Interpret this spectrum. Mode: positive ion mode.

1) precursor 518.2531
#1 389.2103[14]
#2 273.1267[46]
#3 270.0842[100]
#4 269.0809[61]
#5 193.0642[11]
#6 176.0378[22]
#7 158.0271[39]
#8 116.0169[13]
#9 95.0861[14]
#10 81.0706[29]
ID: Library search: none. Ranked ion formulas (unconfirmed): C23H40N3O8S+ 0.41. Mass differences fit C5H7NO3 to 389.2103. Low-mass fragments fit 95.0861 C7H11+, 81.0706 C6H9+. Collision energy 27.5.

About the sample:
Source given for the study: Robinia pseudoacacia
Mass spectrometer: Q Exactive
Data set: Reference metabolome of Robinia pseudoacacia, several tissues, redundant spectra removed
